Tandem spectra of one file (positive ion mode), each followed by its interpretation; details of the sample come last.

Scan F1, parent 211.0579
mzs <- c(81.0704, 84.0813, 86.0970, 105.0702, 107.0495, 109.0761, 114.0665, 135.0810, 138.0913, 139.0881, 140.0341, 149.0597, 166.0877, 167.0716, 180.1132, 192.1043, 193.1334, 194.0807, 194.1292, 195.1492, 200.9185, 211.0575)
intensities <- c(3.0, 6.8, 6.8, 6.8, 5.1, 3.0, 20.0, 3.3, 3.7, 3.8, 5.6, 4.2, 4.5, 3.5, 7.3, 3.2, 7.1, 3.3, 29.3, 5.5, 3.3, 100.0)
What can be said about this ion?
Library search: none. No confident formula. Fragments with one fitting formula: 140.0341 C6H6NO3+, 114.0665 C4H8N3O+, 81.0704 C6H9+. RT = 0.8 min

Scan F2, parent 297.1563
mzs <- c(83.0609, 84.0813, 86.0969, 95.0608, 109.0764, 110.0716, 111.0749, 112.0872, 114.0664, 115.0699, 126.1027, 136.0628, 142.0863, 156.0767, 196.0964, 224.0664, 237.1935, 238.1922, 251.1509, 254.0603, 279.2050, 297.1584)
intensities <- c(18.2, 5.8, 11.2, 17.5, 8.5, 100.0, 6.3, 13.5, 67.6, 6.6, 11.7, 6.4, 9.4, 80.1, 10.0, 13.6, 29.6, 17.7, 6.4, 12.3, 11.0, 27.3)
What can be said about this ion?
Likely formula C13H20N4O4 ([M+H]+, ion C13H21N4O4+). A better scan would help confirm this. RT = 0.9 min.
Peak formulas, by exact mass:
83.0609 C4H7N2+
84.0813 C5H10N+
86.0969 C5H12N+
95.0608 C5H7N2+
109.0764 C6H9N2+ (C7H12N2O4 lost)
110.0716 C5H8N3+ (C8H13NO4 lost)
112.0872 C5H10N3+ (C8H11NO4 lost)
114.0664 C4H8N3O+ (C9H13NO3 lost)
126.1027 C6H12N3+ (C7H9NO4 lost)
142.0863 C7H12NO2+ (C6H9N3O2 lost)
156.0767 C6H10N3O2+ (C7H11NO2 lost)
196.0964 C10H14NO3+ (C3H7N3O lost)
224.0664 C9H10N3O4+ (C4H11N lost)
251.1509 C12H19N4O2+ (CH2O2 lost)
297.1584 precursor

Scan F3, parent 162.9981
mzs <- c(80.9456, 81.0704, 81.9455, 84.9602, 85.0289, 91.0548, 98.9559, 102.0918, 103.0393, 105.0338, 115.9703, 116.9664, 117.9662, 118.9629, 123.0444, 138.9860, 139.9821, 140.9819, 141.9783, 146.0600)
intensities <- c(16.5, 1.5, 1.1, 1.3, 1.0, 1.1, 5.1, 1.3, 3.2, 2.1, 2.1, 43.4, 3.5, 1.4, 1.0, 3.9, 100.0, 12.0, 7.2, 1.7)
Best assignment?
Likely inorganic or metal-containing ion. RT = 0.9 min

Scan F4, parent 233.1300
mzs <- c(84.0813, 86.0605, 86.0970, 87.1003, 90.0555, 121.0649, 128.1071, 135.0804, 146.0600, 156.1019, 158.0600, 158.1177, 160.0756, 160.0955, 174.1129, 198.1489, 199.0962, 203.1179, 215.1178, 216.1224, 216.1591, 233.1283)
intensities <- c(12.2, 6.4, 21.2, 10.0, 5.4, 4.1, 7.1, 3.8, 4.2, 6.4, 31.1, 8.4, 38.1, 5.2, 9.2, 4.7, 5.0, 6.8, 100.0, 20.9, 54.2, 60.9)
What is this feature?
Best ion formula, uncertain: C13H17N2O2+. RT = 0.9 min.
Peak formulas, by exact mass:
84.0813 C5H10N+ (C8H7NO2 lost)
86.0605 C4H8NO+ (C9H9NO lost)
86.0970 C5H12N+ (C8H5NO2 lost)
90.0555 C3H8NO2+ (C10H9N lost)
121.0649 C8H9O+ (C5H8N2O lost)
128.1071 C7H14NO+ (C6H3NO lost)
146.0600 C9H8NO+ (C4H9NO lost)
156.1019 C8H14NO2+ (C5H3N lost)
158.0600 C10H8NO+ (C3H9NO lost)
160.0756 C10H10NO+ (C3H7NO lost)
203.1179 C12H15N2O+ (CH2O lost)
215.1178 C13H15N2O+ (H2O lost)
233.1283 precursor

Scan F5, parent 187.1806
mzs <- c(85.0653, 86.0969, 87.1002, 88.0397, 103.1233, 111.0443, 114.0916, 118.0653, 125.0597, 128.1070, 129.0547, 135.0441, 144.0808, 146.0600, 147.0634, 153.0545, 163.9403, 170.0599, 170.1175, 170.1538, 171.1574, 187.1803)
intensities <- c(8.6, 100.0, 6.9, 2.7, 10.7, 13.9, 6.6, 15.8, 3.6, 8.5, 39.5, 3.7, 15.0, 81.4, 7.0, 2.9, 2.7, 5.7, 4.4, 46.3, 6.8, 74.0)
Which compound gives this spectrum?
Likely formula C10H22N2O ([M+H]+, ion C10H23N2O+). RT = 0.9 min

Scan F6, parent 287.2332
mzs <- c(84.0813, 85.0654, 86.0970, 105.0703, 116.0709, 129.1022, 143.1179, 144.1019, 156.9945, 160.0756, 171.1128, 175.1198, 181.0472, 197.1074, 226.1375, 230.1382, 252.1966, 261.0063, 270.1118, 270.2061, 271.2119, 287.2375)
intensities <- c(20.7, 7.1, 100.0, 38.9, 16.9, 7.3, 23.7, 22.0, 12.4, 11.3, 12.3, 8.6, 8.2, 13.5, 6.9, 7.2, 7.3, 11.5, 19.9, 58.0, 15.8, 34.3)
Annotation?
Likely formula C15H30N2O3 ([M+H]+, ion C15H31N2O3+). RT = 0.9 min.
Peak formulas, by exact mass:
84.0813 C5H10N+
85.0654 C5H9O+
86.0970 C5H12N+
105.0703 C8H9+ (C7H22N2O3 lost)
116.0709 C5H10NO2+ (C10H21NO lost)
129.1022 C6H13N2O+ (C9H18O2 lost)
143.1179 C7H15N2O+ (C8H16O2 lost)
144.1019 C7H14NO2+ (C8H17NO lost)
171.1128 C8H15N2O2+ (C7H16O lost)
252.1966 C15H26NO2+ (H2O + NH3 lost)
270.2061 C15H28NO3+ (NH3 lost)

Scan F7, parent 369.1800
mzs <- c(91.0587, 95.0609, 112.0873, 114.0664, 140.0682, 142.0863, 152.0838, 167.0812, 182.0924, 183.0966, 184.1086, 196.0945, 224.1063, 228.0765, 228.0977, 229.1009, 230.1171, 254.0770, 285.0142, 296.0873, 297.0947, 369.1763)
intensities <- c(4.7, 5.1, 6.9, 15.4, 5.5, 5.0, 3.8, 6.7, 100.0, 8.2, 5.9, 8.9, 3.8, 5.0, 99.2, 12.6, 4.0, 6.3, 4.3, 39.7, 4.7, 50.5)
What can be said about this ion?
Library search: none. No confident formula. Fragments with one fitting formula: 142.0863 C7H12NO2+, 114.0664 C4H8N3O+, 112.0873 C5H10N3+, 95.0609 C5H7N2+. RT = 0.9 min

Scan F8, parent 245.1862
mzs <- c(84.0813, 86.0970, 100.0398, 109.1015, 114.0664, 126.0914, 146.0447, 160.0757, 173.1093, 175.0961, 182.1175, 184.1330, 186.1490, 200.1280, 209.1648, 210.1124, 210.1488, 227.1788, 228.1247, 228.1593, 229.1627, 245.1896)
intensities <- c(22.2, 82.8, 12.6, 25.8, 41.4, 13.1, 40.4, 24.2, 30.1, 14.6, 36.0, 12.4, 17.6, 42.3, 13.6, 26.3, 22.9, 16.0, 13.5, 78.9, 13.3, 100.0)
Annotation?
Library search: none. Ranked ion formulas (unconfirmed): C12H25N2O3+ (score 0.93, explains 58%). Top candidate: [M+H]+ of C12H24N2O3. Under C12H25N2O3+: peaks explained: 228.1593 C12H22NO3+, 210.1488 C12H20NO2+, 209.1648 C12H21N2O+, 200.1280 C10H18NO3+, 186.1490 C10H20NO2+, 184.1330 C10H18NO2+, 182.1175 C10H16NO2+, 126.0914 C7H12NO+, 109.1015 C8H13+, 100.0398 C4H6NO2+, 86.0970 C5H12N+, 84.0813 C5H10N+. Precursor loses NH3 to 228.1593, H2O + NH3 to 210.1488, 2 H2O to 209.1648, C2H7N to 200.1280. RT = 0.9 min

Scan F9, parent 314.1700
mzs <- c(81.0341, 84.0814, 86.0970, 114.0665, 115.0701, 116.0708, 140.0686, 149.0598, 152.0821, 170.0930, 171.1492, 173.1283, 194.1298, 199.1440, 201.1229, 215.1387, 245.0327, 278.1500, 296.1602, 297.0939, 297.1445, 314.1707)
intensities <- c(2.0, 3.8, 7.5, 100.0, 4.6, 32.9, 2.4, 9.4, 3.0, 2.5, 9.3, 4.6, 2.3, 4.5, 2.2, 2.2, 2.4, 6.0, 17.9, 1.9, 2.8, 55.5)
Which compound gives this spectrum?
Best ion formula, uncertain: C14H24N3O5+. This spectrum alone may not be enough to confirm it. RT = 0.9 min.
Peak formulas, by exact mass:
86.0970 C5H12N+
114.0665 C4H8N3O+
149.0598 C9H9O2+ (C5H15N3O3 lost)
171.1492 C9H19N2O+ (C5H5NO4 lost)
173.1283 C8H17N2O2+ (C6H7NO3 lost)
199.1440 C10H19N2O2+ (C4H5NO3 lost)
278.1500 C14H20N3O3+ (2 H2O lost)
296.1602 C14H22N3O4+ (H2O lost)
314.1707 precursor
Possible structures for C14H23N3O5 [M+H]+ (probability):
Thr-Pro-Pro, CC(O)C(N)C(=O)N1CCCC1C(=O)N1CCCC1C(=O)O: 45%
something else: 55%

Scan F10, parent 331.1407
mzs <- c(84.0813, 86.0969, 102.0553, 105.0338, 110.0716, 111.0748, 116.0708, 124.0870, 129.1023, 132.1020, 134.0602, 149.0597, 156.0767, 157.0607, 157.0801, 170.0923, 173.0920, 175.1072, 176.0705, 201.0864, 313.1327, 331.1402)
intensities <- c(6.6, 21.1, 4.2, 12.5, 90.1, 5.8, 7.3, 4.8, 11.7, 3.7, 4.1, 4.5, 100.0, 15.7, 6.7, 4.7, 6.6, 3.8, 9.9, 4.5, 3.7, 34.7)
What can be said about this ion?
Tentatively O=C(Cc1ccccc1)NCC(=O)NC(Cc1cnc[nH]1)C(=O)O or a related isomer (C16H18N4O4, [M+H]+). RT = 0.9 min.
Peak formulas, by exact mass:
84.0813 C5H10N+
86.0969 C5H12N+
102.0553 C4H8NO2+
105.0338 C7H5O+
110.0716 C5H8N3+
116.0708 C5H10NO2+
124.0870 C6H10N3+
129.1023 C6H13N2O+
134.0602 C8H8NO+ (C8H11N3O3 lost)
149.0597 C9H9O2+ (C7H10N4O2 lost)
156.0767 C6H10N3O2+ (C10H9NO2 lost)
157.0607 C6H9N2O3+ (C10H10N2O lost)
170.0923 C7H12N3O2+ (C9H7NO2 lost)
173.0920 C7H13N2O3+ (C9H6N2O lost)
176.0705 C10H10NO2+ (C6H9N3O2 lost)
201.0864 C8H13N2O4+ (C8H6N2 lost)
331.1402 precursor
Possible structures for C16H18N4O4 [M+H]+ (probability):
O=C(Cc1ccccc1)NCC(=O)NC(Cc1cnc[nH]1)C(=O)O: 19%
O=C(CCNC(=O)c1ccccc1)NC(Cc1cnc[nH]1)C(=O)O: 4%
something else: 77%

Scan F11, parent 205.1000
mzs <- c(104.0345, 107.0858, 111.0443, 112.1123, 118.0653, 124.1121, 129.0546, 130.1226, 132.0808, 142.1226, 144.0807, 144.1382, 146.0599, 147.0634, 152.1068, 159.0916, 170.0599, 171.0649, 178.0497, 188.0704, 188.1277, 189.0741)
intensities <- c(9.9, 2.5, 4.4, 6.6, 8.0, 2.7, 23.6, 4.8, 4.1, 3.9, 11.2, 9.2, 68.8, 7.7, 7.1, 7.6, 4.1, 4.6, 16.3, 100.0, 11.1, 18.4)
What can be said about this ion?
Likely formula C11H12N2O2 ([M+H]+, ion C11H13N2O2+). RT = 1.0 min.
Peak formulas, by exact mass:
111.0443 C6H7O2+ (C5H6N2 lost)
118.0653 C8H8N+ (C3H5NO2 lost)
132.0808 C9H10N+ (C2H3NO2 lost)
144.0807 C10H10N+ (CH3NO2 lost)
146.0599 C9H8NO+ (C2H5NO lost)
159.0916 C10H11N2+ (CH2O2 lost)
170.0599 C11H8NO+ (H2O + NH3 lost)
188.0704 C11H10NO2+ (NH3 lost)

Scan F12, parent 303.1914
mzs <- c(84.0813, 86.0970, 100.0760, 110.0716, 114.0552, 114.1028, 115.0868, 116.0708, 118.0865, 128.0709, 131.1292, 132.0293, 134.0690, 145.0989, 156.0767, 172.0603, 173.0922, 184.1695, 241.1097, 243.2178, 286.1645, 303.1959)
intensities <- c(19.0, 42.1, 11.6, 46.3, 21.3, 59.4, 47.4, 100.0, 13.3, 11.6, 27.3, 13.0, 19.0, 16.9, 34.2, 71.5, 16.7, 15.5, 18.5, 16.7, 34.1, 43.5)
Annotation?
Likely formula C14H26N2O5 ([M+H]+, ion C14H27N2O5+). RT = 1.0 min.
Peak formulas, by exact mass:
84.0813 C5H10N+
86.0970 C5H12N+
100.0760 C5H10NO+
114.0552 C5H8NO2+ (C9H19NO3 lost)
115.0868 C5H11N2O+ (C9H16O4 lost)
116.0708 C5H10NO2+ (C9H17NO3 lost)
118.0865 C5H12NO2+ (C9H15NO3 lost)
128.0709 C6H10NO2+ (C8H17NO3 lost)
132.0293 C4H6NO4+ (C10H21NO lost)
172.0603 C7H10NO4+ (C7H17NO lost)
173.0922 C7H13N2O3+ (C7H14O2 lost)
184.1695 C11H22NO+ (C3H5NO4 lost)
286.1645 C14H24NO5+ (NH3 lost)
Possible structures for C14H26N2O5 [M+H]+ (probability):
9-[[(1S)-4-amino-1-carboxybutyl]amino]-9-oxononanoic acid, NCCCC(NC(=O)CCCCCCCC(=O)O)C(=O)O: 12%
something else: 88%

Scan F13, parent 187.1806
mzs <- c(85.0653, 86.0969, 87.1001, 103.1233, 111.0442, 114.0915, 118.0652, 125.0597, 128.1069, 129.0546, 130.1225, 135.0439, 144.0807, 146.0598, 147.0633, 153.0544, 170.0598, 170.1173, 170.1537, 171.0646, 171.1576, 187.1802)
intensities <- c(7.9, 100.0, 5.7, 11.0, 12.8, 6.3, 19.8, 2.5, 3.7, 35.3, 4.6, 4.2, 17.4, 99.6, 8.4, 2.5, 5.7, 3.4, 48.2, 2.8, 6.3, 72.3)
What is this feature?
Likely formula C10H22N2O ([M+H]+, ion C10H23N2O+). RT = 1.0 min

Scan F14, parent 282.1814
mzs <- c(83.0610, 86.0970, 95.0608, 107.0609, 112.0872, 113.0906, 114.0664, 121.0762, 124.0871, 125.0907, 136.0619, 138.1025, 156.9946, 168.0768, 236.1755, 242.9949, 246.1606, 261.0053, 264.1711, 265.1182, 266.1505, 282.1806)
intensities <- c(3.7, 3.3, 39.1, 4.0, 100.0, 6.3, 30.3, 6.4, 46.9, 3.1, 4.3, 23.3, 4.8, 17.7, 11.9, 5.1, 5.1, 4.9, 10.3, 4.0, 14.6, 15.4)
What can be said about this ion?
Tentatively 3-(1H-imidazol-5-yl)-2-(octanoylamino)propanoic acid, CCCCCCCC(=O)NC(Cc1cnc[nH]1)C(=O)O or a related isomer (C14H23N3O3, [M+H]+). RT = 1.0 min.
Peak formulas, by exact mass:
95.0608 C5H7N2+ (C9H17NO3 lost)
112.0872 C5H10N3+ (C9H14O3 lost)
114.0664 C4H8N3O+ (C10H16O2 lost)
121.0762 C7H9N2+ (C7H15NO3 lost)
124.0871 C6H10N3+ (C8H14O3 lost)
138.1025 C7H12N3+ (C7H12O3 lost)
168.0768 C7H10N3O2+ (C7H14O lost)
236.1755 C13H22N3O+ (CH2O2 lost)
246.1606 C14H20N3O+ (2 H2O lost)
264.1711 C14H22N3O2+ (H2O lost)
266.1505 C13H20N3O3+ (CH4 lost)
282.1806 precursor

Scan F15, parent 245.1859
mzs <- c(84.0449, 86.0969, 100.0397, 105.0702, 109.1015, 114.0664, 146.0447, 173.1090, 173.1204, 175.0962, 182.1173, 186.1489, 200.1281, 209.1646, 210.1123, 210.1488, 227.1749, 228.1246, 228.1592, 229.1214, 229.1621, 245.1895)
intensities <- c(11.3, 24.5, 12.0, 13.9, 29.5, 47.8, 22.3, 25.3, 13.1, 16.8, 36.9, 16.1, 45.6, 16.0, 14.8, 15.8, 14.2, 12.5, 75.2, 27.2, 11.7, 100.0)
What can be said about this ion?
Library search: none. No confident formula. Precursor loses NH3 to 228.1592, H2O + NH3 to 210.1488, 2 H2O to 209.1646, C2H7N to 200.1281. Fragments with one fitting formula: 109.1015 C8H13+, 100.0397 C4H6NO2+, 86.0969 C5H12N+, 84.0449 C4H6NO+. RT = 1.0 min

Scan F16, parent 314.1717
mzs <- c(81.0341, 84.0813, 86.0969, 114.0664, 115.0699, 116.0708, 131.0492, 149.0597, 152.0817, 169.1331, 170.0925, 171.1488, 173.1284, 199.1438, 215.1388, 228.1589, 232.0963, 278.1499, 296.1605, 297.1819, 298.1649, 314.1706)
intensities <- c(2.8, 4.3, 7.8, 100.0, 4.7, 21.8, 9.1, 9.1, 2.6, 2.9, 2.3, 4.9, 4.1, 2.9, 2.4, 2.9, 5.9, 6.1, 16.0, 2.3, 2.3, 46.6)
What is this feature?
Best ion formula, uncertain: C14H24N3O5+. This spectrum alone may not be enough to confirm it. RT = 1.0 min.
Peak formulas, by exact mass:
84.0813 C5H10N+
86.0969 C5H12N+
114.0664 C4H8N3O+
116.0708 C5H10NO2+ (C9H14N2O3 lost)
131.0492 C9H7O+ (C5H17N3O4 lost)
149.0597 C9H9O2+ (C5H15N3O3 lost)
171.1488 C9H19N2O+ (C5H5NO4 lost)
173.1284 C8H17N2O2+ (C6H7NO3 lost)
232.0963 C13H14NO3+ (CH10N2O2 lost)
278.1499 C14H20N3O3+ (2 H2O lost)
296.1605 C14H22N3O4+ (H2O lost)
314.1706 precursor
Possible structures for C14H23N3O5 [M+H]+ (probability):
Thr-Pro-Pro, CC(O)C(N)C(=O)N1CCCC1C(=O)N1CCCC1C(=O)O: 45%
something else: 55%

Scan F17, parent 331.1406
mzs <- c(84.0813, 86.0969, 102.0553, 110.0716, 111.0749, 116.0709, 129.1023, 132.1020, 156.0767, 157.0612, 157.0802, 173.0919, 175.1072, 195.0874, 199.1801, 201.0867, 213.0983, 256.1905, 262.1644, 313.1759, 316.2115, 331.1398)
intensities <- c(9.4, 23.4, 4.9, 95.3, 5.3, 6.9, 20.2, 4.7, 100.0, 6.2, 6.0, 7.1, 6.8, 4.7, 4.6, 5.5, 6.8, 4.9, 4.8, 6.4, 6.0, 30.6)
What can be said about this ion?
Tentatively O=C(Cc1ccccc1)NCC(=O)NC(Cc1cnc[nH]1)C(=O)O or a related isomer (C16H18N4O4, [M+H]+). RT = 1.0 min.
Peak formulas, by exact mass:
84.0813 C5H10N+
86.0969 C5H12N+
102.0553 C4H8NO2+
110.0716 C5H8N3+
116.0709 C5H10NO2+
129.1023 C6H13N2O+
132.1020 C6H14NO2+ (C10H5N3O2 lost)
156.0767 C6H10N3O2+ (C10H9NO2 lost)
157.0612 C6H9N2O3+ (C10H10N2O lost)
173.0919 C7H13N2O3+ (C9H6N2O lost)
195.0874 C8H11N4O2+ (C8H8O2 lost)
201.0867 C8H13N2O4+ (C8H6N2 lost)
213.0983 C8H13N4O3+ (C8H6O lost)
331.1398 precursor
Possible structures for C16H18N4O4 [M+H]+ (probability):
O=C(Cc1ccccc1)NCC(=O)NC(Cc1cnc[nH]1)C(=O)O: 18%
O=C(CCNC(=O)c1ccccc1)NC(Cc1cnc[nH]1)C(=O)O: 4%
something else: 78%

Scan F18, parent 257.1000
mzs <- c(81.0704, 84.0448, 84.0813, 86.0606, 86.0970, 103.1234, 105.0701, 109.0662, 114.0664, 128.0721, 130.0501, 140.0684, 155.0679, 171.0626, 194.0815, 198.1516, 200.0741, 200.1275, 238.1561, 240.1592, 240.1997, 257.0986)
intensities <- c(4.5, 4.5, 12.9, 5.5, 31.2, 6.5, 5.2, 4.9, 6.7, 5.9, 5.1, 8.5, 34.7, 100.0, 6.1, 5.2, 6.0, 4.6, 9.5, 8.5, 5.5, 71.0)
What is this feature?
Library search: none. No confident formula. Fragments with one fitting formula: 114.0664 C4H8N3O+, 105.0701 C8H9+, 103.1234 C5H15N2+, 86.0970 C5H12N+, 86.0606 C4H8NO+, 84.0813 C5H10N+. RT = 1.0 min

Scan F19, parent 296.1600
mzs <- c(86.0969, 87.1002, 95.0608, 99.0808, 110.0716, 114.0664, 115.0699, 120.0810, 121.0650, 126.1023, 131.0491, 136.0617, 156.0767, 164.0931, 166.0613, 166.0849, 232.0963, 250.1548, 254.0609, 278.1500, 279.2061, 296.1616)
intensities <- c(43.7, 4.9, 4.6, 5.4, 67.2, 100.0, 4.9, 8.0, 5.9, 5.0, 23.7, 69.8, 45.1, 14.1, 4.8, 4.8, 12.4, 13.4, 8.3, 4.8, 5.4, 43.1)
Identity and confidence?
Best ion formula, uncertain: C14H22N3O4+. This spectrum alone may not be enough to confirm it. RT = 1.1 min.
Peak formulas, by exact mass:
86.0969 C5H12N+
95.0608 C5H7N2+
99.0808 C6H11O+ (C8H11N3O3 lost)
110.0716 C5H8N3+ (C9H14O4 lost)
114.0664 C4H8N3O+ (C10H14O3 lost)
120.0810 C8H10N+ (C6H12N2O4 lost)
121.0650 C8H9O+ (C6H13N3O3 lost)
126.1023 C6H12N3+ (C8H10O4 lost)
131.0491 C9H7O+ (C5H15N3O3 lost)
156.0767 C6H10N3O2+ (C8H12O2 lost)
166.0613 C7H8N3O2+ (C7H14O2 lost)
232.0963 C13H14NO3+ (CH8N2O lost)
250.1548 C13H20N3O2+ (CH2O2 lost)
278.1500 C14H20N3O3+ (H2O lost)
296.1616 precursor

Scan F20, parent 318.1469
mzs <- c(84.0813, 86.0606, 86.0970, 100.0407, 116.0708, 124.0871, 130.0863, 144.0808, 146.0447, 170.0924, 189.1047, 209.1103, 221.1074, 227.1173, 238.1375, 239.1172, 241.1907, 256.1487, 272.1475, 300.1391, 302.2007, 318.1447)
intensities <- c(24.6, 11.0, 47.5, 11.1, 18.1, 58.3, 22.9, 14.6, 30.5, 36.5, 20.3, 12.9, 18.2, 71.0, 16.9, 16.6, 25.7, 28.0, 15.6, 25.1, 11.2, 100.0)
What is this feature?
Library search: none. No confident formula. Precursor loses C5H7NO3 to 189.1047. Fragments with one fitting formula: 170.0924 C7H12N3O2+, 144.0808 C10H10N+, 130.0863 C6H12NO2+, 124.0871 C6H10N3+, 116.0708 C5H10NO2+, 86.0970 C5H12N+, 86.0606 C4H8NO+, 84.0813 C5H10N+. RT = 1.1 min

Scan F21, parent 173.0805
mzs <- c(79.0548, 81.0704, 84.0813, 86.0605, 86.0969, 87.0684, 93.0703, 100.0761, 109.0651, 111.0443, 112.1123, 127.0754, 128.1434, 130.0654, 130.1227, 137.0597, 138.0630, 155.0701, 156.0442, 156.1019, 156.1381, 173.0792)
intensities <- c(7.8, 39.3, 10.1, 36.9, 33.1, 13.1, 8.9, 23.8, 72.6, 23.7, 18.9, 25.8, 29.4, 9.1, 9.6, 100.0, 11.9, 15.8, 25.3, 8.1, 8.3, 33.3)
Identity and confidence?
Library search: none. No confident formula. Precursor loses H2O to 155.0701, 2 H2O to 137.0597, CH2O2 to 127.0754, CH2O2 + H2O to 109.0651. Fragments with one fitting formula: 130.0654 C9H8N+, 127.0754 C7H11O2+, 111.0443 C6H7O2+, 109.0651 C7H9O+, 100.0761 C5H10NO+, 93.0703 C7H9+, 81.0704 C6H9+, 79.0548 C6H7+. RT = 1.1 min

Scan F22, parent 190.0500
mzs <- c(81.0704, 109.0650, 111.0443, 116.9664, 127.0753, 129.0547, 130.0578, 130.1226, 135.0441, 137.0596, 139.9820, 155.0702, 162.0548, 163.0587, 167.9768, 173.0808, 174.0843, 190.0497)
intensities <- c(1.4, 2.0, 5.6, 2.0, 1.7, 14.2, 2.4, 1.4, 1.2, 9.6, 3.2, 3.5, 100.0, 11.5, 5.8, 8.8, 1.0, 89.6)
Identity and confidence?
Tentatively Kynurenic acid, O=C(O)c1cc(=O)c2ccccc2[nH]1 (C10H7NO3, [M+H]+). RT = 1.1 min.
Peak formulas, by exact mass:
162.0548 C9H8NO2+ (CO lost)
190.0497 precursor
Possible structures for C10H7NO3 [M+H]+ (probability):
Kynurenic acid, O=C(O)c1cc(=O)c2ccccc2[nH]1: 61%
8-hydroxy-2-quinolinecarboxylic acid, O=C(O)c1ccc2cccc(O)c2n1: 6%
something else: 33%

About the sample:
Species named by the depositors: Homo sapiens
Acquired on: Q Exactive
Preparation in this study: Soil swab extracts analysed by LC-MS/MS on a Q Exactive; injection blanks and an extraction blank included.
Time: 14 days since placement
Health: post rupture
Setting: pine forest
Material: soil beneath corpse left hip
Treatment: corpse decomposition
Project: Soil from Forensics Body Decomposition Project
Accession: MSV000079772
